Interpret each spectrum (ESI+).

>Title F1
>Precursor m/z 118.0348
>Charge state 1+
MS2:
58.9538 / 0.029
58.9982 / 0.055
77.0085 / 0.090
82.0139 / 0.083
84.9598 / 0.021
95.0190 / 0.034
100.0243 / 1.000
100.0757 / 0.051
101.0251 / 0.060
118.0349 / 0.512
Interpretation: Likely magnesium adduct ion: MgC2H8NO3+. Retention time: 0.2 min.

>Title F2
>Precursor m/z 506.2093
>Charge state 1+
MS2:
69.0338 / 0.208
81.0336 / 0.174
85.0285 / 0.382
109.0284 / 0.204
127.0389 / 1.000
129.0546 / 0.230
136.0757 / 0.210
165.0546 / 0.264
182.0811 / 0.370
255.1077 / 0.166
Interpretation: Best ion formula, uncertain: C18H36NO15+. Retention time: 0.4 min.

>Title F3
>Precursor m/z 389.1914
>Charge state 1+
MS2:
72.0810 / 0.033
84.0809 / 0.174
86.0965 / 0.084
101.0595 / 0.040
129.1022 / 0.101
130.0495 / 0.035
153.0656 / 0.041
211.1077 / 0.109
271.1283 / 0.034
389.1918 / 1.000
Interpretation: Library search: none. Formula candidates: C17H29N2O8+ (score 0.52, explains 93%). Fragments with one fitting formula: 130.0495 C5H8NO3+, 129.1022 C6H13N2O+, 101.0595 C5H9O2+, 86.0965 C5H12N+, 84.0809 C5H10N+, 72.0810 C4H10N+. Commonly read as 86.0965 (leucine or isoleucine immonium), 84.0809 (lysine or pipecolate immonium), though other structures fit. Retention time: 0.4 min.

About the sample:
Sample origin: Rattus norvegicus
Acquired on: maXis
Material: feces
Method: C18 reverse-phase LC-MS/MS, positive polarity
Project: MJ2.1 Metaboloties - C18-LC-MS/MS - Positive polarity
